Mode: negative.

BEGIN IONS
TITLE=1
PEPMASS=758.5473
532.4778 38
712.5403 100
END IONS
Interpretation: Ion formula C41H76NO11-; adduct and structure open. A better scan would help confirm this. It comes off at 10.2 min. CE 30.

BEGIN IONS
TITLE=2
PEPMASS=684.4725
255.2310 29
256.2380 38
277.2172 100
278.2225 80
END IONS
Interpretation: Ion formula C38H68O8P-; adduct and structure open. What was isolated is the M+1 isotope of that ion. It comes off at 10.2 min. CE 30.

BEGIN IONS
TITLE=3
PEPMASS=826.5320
112.9863 69 C2H2NaO4-
598.3035 15
712.5386 100 C40H74NO9-
END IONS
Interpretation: Ion formula C42H77NNaO13-; adduct and structure open. Another ion of the same compound would help confirm this. Confidence 0.98. It comes off at 10.3 min. CE 30.

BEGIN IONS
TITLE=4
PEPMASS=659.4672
255.2334 100 C16H31O2-
423.2536 53
END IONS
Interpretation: Tentatively CCCCCCC=CCCCCCCCC(=O)OC(COC(=O)CCCCCCCCCCCCCCC)COP(=O)(O)OC or a related isomer (C36H69O8P, [M-H]-). Class: Glycerophospholipids. Confidence 0.54. It comes off at 10.2 min. CE 30.
Candidates for C36H69O8P [M-H]-, with the chance of each: CCCCCCC=CCCCCCCCC(=O)OC(COC(=O)CCCCCCCCCCCCCCC)COP(=O)(O)OC (54%); something else (46%)

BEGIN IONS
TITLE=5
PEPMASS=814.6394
410.3619 100 C25H48NO3-
610.5790 19 C38H76NO4-
END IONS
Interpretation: Tentatively the lipid HexCer 40:1;O4 (C46H89NO10, [M-H]-). A better scan would help confirm this. Confidence 0.67. It comes off at 10.2 min. CE 30.

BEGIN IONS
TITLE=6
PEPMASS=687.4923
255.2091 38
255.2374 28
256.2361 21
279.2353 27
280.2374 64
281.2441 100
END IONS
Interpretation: Ion formula probably C38H70O8P-. What was isolated is the M+2 isotope of that ion. It comes off at 10.3 min. CE 30.

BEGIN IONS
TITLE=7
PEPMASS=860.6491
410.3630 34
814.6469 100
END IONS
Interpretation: Ion formula probably C47H90NO12-. A better scan would help confirm this. It comes off at 10.2 min. CE 30.

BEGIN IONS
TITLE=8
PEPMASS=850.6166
119.0354 26 C4H7O4-
814.6444 100 C46H88NO10- (loss of HCl)
END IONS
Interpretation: Ion formula probably C46H89ClNO10-. Another ion of the same compound would help confirm this. Confidence 0.58. It comes off at 10.2 min. CE 30.

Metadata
Species: Ipomoea batatas
Mass spectrometer: Shimadzu LCMS-9030
Preparation in this study: Leaves ground in liquid nitrogen, extracted with 80% ice-cold methanol, sonicated, centrifuged, filtered (0.22 µm). Reversed-phase C18 UHPLC, Shimadzu LCMS-9030 qTOF, negative mode.
Sample: method: reversed-phase C18, negative mode, Shimadzu LCMS-9030 qTOF; material: leaves; extract: 80% methanol; strain: Blesbok; sample source: leaves Biological Replication
Study: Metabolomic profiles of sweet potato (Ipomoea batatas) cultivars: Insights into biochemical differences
